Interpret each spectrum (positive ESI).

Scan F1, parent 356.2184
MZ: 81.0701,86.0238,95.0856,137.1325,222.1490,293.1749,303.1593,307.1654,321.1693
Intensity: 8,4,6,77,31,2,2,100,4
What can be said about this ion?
Low-mass fragments fit 137.1325 C10H17+, 95.0856 C7H11+, 81.0701 C6H9+. Formula candidates: C17H30N3O5+ (92% of fragment height). Top candidate: [M+H]+ of C17H29N3O5. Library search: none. RT = 7.6 min

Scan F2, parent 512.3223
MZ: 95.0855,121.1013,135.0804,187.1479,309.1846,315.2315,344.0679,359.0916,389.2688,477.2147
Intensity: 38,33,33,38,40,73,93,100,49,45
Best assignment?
Low-mass fragments fit 135.0804 C9H11O+, 121.1013 C9H13+, 95.0855 C7H11+. No formula scored well. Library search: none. RT = 7.6 min

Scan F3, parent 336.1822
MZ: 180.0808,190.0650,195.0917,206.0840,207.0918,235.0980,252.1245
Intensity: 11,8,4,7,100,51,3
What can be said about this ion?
[M+H]+ of C19H21N5O, probably N-[[4-[2-(2H-tetrazol-5-yl)phenyl]phenyl]methyl]pentanamide, CCCCC(=O)NCc1ccc(-c2ccccc2-c2nn[nH]n2)cc1. Likely class: Benzene and substituted derivatives. Confidence 0.74. RT = 7.6 min.
Structure candidates for C19H21N5O [M+H]+, most likely first: N-[[4-[2-(2H-tetrazol-5-yl)phenyl]phenyl]methyl]pentanamide, CCCCC(=O)NCc1ccc(-c2ccccc2-c2nn[nH]n2)cc1, p=0.74; other, p=0.26

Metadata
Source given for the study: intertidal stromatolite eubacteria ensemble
Mass spectrometer: Q Exactive
Sample metadata: method: C18 reverse phase, positive ESI, Q Exactive; site: S1; material: pool water (dissolved organic matter); extract: methanol (100%); setting: stromatolite barrage pool
Dataset: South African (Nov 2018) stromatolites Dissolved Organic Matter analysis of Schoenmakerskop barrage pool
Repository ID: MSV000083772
